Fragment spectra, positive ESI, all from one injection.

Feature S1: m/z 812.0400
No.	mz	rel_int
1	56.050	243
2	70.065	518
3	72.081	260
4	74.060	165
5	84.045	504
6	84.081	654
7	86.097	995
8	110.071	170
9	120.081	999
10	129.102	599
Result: Low-mass fragments fit 129.102 C6H13N2O+, 120.081 C8H10N+, 86.097 C5H12N+, 84.081 C5H10N+, 84.045 C4H6NO+, 72.081 C4H10N+, 70.065 C4H8N+, 56.050 C3H6N+. RT = 244 s

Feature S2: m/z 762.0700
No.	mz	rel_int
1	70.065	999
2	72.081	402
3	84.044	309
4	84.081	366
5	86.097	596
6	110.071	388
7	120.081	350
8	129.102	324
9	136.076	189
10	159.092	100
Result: Low-mass fragments fit 129.102 C6H13N2O+, 120.081 C8H10N+, 110.071 C5H8N3+, 86.097 C5H12N+, 84.081 C5H10N+, 84.044 C4H6NO+, 72.081 C4H10N+, 70.065 C4H8N+. RT = 265 s

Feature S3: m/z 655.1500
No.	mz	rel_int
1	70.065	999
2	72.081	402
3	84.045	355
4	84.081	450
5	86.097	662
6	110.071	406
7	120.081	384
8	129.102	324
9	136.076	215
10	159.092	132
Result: Low-mass fragments fit 129.102 C6H13N2O+, 120.081 C8H10N+, 110.071 C5H8N3+, 86.097 C5H12N+, 84.081 C5H10N+, 84.045 C4H6NO+, 72.081 C4H10N+, 70.065 C4H8N+. RT = 266 s

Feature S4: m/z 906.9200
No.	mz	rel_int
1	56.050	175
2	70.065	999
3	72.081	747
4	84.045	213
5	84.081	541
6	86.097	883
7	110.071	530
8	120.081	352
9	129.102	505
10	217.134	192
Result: Low-mass fragments fit 129.102 C6H13N2O+, 120.081 C8H10N+, 110.071 C5H8N3+, 86.097 C5H12N+, 84.081 C5H10N+, 84.045 C4H6NO+, 72.081 C4H10N+, 70.065 C4H8N+. RT = 266 s

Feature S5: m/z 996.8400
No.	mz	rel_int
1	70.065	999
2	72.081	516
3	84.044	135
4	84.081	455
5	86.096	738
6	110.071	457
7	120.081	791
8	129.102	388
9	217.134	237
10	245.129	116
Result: Low-mass fragments fit 129.102 C6H13N2O+, 120.081 C8H10N+, 110.071 C5H8N3+, 86.096 C5H12N+, 84.081 C5H10N+, 84.044 C4H6NO+, 72.081 C4H10N+, 70.065 C4H8N+. RT = 270 s

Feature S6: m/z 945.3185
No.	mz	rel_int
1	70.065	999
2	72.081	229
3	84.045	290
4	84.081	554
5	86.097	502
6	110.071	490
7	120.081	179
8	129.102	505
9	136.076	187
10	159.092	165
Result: Low-mass fragments fit 136.076 C8H10NO+, 129.102 C6H13N2O+, 110.071 C5H8N3+, 86.097 C5H12N+, 84.081 C5H10N+, 84.045 C4H6NO+, 72.081 C4H10N+, 70.065 C4H8N+. RT = 273 s

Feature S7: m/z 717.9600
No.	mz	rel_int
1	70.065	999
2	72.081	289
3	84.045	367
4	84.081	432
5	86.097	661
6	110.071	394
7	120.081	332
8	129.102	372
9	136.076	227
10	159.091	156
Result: Low-mass fragments fit 129.102 C6H13N2O+, 120.081 C8H10N+, 110.071 C5H8N3+, 86.097 C5H12N+, 84.081 C5H10N+, 84.045 C4H6NO+, 72.081 C4H10N+, 70.065 C4H8N+. RT = 273 s

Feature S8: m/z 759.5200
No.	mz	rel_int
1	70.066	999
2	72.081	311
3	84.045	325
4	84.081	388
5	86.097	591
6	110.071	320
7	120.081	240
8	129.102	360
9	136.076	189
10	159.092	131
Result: Low-mass fragments fit 129.102 C6H13N2O+, 120.081 C8H10N+, 110.071 C5H8N3+, 86.097 C5H12N+, 84.081 C5H10N+, 84.045 C4H6NO+, 72.081 C4H10N+, 70.066 C4H8N+. RT = 274 s

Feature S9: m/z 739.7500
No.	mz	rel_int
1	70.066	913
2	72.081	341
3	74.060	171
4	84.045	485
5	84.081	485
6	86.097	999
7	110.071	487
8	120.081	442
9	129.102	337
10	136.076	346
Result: Tentative formulas, best first: C44H95N6O2+ (score 0.12, explains 98%). Low-mass fragments fit 136.076 C8H10NO+, 120.081 C8H10N+, 110.071 C5H8N3+, 86.097 C5H12N+, 84.081 C5H10N+, 84.045 C4H6NO+, 72.081 C4H10N+, 70.066 C4H8N+. RT = 276 s

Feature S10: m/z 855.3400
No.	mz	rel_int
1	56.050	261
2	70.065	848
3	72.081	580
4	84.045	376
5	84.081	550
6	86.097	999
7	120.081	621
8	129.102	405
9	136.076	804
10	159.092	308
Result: Low-mass fragments fit 136.076 C8H10NO+, 129.102 C6H13N2O+, 120.081 C8H10N+, 86.097 C5H12N+, 84.081 C5H10N+, 84.045 C4H6NO+, 72.081 C4H10N+, 70.065 C4H8N+. RT = 284 s

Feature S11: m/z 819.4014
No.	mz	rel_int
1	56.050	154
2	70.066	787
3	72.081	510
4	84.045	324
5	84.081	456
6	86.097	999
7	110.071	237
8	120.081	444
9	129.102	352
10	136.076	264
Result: Low-mass fragments fit 136.076 C8H10NO+, 129.102 C6H13N2O+, 120.081 C8H10N+, 86.097 C5H12N+, 84.081 C5H10N+, 84.045 C4H6NO+, 72.081 C4H10N+, 70.066 C4H8N+. RT = 286 s

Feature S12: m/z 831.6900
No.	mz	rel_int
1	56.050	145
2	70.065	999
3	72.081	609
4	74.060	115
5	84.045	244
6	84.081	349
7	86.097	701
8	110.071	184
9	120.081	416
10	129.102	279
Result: Low-mass fragments fit 129.102 C6H13N2O+, 120.081 C8H10N+, 110.071 C5H8N3+, 86.097 C5H12N+, 84.081 C5H10N+, 84.045 C4H6NO+, 72.081 C4H10N+, 70.065 C4H8N+. RT = 294 s

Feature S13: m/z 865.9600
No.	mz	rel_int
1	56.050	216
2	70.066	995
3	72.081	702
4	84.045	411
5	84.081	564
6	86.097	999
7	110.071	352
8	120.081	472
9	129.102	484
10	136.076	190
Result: Low-mass fragments fit 129.102 C6H13N2O+, 120.081 C8H10N+, 110.071 C5H8N3+, 86.097 C5H12N+, 84.081 C5H10N+, 84.045 C4H6NO+, 72.081 C4H10N+, 70.066 C4H8N+. RT = 296 s

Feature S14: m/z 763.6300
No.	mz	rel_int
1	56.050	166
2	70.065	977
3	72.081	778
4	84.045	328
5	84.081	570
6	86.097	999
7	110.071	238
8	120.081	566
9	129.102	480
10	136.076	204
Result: Low-mass fragments fit 129.102 C6H13N2O+, 120.081 C8H10N+, 110.071 C5H8N3+, 86.097 C5H12N+, 84.081 C5H10N+, 84.045 C4H6NO+, 72.081 C4H10N+, 70.065 C4H8N+. RT = 303 s

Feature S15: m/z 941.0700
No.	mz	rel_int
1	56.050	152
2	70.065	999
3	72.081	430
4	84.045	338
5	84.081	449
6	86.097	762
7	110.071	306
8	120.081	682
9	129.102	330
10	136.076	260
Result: Low-mass fragments fit 129.102 C6H13N2O+, 120.081 C8H10N+, 110.071 C5H8N3+, 86.097 C5H12N+, 84.081 C5H10N+, 84.045 C4H6NO+, 72.081 C4H10N+, 70.065 C4H8N+. RT = 305 s

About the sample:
Organism or sample type: Mus musculus
Acquired on: Q Exactive
Method: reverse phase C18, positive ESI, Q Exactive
Extract: methanol-water (1:1)
Dataset: ABX 3D Mouse Plates 1-16
Tags: 3DMouse
